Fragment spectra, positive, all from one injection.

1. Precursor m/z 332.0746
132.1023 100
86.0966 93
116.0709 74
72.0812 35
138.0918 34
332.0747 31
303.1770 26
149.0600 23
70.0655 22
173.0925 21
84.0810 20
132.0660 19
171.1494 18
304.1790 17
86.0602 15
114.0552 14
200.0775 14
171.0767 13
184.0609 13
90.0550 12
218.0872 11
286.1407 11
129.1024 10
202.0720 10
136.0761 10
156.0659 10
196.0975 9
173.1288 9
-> Tentative formulas, best first: C9H19NO10P+, score 0.43. By mass alone: 138.0918 C8H12NO+, 132.1023 C6H14NO2+, 116.0709 C5H10NO2+, 86.0966 C5H12N+, 72.0812 C4H10N+. Commonly read as 86.0966 (leucine or isoleucine immonium), though other structures fit. Retention time: 0.4 min.

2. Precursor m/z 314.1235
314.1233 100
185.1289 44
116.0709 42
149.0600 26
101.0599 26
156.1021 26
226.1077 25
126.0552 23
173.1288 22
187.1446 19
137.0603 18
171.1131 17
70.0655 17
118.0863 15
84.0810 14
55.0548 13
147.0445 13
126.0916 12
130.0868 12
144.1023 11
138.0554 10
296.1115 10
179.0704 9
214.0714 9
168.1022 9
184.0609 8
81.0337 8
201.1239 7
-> Composition C14H20NO7+; not identified further. This scan alone may not settle the call. Retention time: 0.6 min.

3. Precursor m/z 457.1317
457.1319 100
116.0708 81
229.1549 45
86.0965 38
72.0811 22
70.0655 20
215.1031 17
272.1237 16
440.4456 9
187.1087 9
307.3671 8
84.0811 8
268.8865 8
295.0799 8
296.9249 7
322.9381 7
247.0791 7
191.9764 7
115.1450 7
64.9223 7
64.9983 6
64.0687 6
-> By mass alone: 116.0708 C5H10NO2+, 86.0965 C5H12N+, 84.0811 C5H10N+, 72.0811 C4H10N+, 70.0655 C4H8N+. Commonly read as 86.0965 (leucine or isoleucine immonium), 70.0655 (proline immonium), though other structures fit. Retention time: 0.8 min.

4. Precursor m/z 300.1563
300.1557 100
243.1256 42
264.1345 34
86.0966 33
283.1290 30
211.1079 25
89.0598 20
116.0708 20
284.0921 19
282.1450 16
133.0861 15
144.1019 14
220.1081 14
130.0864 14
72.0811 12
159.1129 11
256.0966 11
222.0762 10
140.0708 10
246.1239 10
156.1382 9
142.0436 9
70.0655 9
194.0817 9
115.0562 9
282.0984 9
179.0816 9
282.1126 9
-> Ion formula probably C13H22N3O5+. This scan alone may not settle the call. Retention time: 1.0 min.

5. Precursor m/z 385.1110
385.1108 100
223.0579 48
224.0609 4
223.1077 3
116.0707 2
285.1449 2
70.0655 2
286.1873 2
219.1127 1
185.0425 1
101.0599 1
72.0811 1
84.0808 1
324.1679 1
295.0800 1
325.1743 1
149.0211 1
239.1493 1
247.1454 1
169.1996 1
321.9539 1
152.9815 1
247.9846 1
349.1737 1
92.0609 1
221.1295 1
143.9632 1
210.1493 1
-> Tentatively catalpol, OCC1OC(OC2OC=CC3C(O)C4OC4(CO)C23)C(O)C(O)C1O or a related isomer (C15H22O10, [M+Na]+). Retention time: 1.0 min.
Structure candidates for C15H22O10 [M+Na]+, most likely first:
  0.70 catalpol, OCC1OC(OC2OC=CC3C(O)C4OC4(CO)C23)C(O)C(O)C1O
  0.30 none of these

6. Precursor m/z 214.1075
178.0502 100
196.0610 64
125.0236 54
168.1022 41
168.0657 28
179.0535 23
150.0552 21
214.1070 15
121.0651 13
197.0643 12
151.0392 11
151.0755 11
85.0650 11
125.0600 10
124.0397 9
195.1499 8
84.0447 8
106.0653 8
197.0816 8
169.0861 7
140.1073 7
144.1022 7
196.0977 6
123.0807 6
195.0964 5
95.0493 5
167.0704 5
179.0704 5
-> Assigned ions: 168.1022 C9H14NO2+, 168.0657 C8H10NO3+, 150.0552 C8H8NO2+, 125.0236 C6H5O3+. Ion C10H16NO4+, likely [M+H]+ of C10H15NO4; structure open. Retention time: 1.0 min.

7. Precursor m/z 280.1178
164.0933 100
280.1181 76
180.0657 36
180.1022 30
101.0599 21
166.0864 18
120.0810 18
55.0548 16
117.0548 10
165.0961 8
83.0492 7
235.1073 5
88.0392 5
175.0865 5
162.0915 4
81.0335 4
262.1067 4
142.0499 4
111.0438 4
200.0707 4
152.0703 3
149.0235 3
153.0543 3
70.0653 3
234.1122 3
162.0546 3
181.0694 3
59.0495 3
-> Ion formula probably C14H18NO5+. This scan alone may not settle the call. Retention time: 1.2 min.

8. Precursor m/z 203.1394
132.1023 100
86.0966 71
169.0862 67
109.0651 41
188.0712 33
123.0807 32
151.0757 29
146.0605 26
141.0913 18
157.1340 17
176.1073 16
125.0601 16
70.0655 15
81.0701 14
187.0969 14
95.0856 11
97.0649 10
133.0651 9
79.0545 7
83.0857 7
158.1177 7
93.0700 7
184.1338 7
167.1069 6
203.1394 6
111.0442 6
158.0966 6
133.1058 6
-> Ion C9H19N2O3+, likely [M+H]+ of C9H18N2O3; structure open. Likely class: Carboxylic acids and derivatives. This scan alone may not settle the call. Retention time: 1.3 min.
Structure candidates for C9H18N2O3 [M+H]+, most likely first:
  0.31 Ala-Leu, CC(C)CC(NC(=O)C(C)N)C(=O)O
  0.12 Ala-Ile, CCC(C)C(NC(=O)C(C)N)C(=O)O
  0.04 H-Beta-Ala-Leu-OH, CC(C)CC(NC(=O)CCN)C(=O)O
  0.53 none of these

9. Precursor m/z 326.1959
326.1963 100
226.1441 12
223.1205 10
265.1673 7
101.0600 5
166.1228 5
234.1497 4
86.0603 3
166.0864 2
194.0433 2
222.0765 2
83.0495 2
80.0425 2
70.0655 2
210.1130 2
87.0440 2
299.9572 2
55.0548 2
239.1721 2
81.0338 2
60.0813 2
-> Tentative formulas, best first: C17H28NO5+, score 0.59. By mass alone: 166.1228 C10H16NO+, 101.0600 C5H9O2+, 86.0603 C4H8NO+, 83.0495 C5H7O+, 70.0655 C4H8N+. Commonly read as 70.0655 (proline immonium), though other structures fit. Retention time: 1.3 min.

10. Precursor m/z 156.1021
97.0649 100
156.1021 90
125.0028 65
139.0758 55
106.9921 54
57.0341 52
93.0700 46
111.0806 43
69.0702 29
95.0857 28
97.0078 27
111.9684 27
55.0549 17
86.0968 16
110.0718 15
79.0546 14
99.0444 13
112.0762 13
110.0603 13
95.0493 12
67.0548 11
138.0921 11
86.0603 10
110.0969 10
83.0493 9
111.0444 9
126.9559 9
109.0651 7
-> Ion C8H14NO2+, likely [M+H]+ of C8H13NO2; structure open. Retention time: 1.3 min.

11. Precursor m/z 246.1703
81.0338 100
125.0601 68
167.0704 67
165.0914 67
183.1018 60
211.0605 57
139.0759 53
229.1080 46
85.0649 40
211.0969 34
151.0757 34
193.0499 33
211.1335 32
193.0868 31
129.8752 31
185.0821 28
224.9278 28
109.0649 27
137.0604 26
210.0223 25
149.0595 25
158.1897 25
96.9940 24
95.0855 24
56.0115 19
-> Composition C12H24NO4+; not identified further. Retention time: 1.7 min.

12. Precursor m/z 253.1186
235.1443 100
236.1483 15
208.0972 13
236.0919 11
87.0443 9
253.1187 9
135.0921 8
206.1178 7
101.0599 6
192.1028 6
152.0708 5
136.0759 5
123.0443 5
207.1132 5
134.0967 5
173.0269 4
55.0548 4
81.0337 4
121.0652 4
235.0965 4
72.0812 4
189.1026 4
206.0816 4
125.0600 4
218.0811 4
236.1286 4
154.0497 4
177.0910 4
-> Main product ions: 236.0919 C12H14NO4+, 208.0972 C11H14NO3+, 192.1028 C11H14NO2+, 135.0921 C8H11N2+, 101.0599 C5H9O2+, 87.0443 C4H7O2+. Ion formula probably C12H17N2O4+. Much of the strong signal is not assigned to this ion. Retention time: 2.0 min.

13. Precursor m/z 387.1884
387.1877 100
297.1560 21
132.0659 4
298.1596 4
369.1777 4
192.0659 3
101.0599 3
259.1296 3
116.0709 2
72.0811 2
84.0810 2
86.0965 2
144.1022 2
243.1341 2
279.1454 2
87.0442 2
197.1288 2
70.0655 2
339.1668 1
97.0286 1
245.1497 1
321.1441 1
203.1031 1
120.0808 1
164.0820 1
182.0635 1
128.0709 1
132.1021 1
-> Ion formula probably C16H27N4O7+. Retention time: 2.1 min.

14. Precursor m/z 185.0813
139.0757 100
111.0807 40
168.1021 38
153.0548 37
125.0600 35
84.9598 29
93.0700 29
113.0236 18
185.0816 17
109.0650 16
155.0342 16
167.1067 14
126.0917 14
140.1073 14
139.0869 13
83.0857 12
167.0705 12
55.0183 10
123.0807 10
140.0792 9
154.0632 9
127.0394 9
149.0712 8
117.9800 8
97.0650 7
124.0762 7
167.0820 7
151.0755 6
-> Ion C9H13O4+, likely [M+H]+ of C9H12O4; structure open. Retention time: 2.1 min.

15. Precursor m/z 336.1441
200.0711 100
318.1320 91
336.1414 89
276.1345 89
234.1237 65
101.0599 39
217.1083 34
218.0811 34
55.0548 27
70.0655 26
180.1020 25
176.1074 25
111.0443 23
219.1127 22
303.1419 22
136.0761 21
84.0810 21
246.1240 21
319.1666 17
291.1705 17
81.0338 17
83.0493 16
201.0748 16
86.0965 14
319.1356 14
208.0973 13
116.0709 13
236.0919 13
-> By mass alone: 136.0761 C8H10NO+, 111.0443 C6H7O2+, 101.0599 C5H9O2+, 70.0655 C4H8N+, 55.0548 C4H7+. Commonly read as 136.0761 (tyrosine immonium), 70.0655 (proline immonium), though other structures fit. Retention time: 2.1 min.

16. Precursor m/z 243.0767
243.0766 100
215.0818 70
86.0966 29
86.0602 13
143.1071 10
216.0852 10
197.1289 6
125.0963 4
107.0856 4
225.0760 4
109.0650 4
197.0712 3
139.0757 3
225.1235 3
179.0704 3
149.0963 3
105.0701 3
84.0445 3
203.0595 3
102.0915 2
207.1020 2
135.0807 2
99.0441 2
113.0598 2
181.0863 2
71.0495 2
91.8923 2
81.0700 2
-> Ion formula probably C13H11N2O3+. Retention time: 2.1 min.

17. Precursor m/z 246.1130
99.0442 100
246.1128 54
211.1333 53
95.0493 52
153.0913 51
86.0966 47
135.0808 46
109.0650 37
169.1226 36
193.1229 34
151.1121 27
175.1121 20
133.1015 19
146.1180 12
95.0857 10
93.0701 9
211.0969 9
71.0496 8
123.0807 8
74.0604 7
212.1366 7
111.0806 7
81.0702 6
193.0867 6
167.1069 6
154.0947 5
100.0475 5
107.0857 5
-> Ion formula probably C14H16NO3+. Retention time: 2.2 min.

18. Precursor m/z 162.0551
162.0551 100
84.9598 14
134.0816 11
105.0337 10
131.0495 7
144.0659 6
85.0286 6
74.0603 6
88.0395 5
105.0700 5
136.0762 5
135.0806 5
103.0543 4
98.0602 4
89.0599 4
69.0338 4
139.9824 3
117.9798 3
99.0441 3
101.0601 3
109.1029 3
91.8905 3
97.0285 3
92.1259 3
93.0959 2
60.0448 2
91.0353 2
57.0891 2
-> Ion formula probably C9H8NO2+. Retention time: 2.4 min.

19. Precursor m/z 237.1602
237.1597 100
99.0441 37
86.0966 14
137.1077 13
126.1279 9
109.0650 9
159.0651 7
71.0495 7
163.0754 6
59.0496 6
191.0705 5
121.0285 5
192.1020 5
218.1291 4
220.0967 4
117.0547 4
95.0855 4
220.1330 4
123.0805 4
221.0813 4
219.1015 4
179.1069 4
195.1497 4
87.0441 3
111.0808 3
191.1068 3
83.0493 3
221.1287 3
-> Ion formula probably C13H21N2O2+. Retention time: 2.5 min.

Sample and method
Sample origin: Homo sapiens
MS platform: Q Exactive
Study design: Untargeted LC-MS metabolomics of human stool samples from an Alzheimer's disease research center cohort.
Material: stool
Project: U19 Stanford ADRC Samples
Tags: metabolomics, stool samples
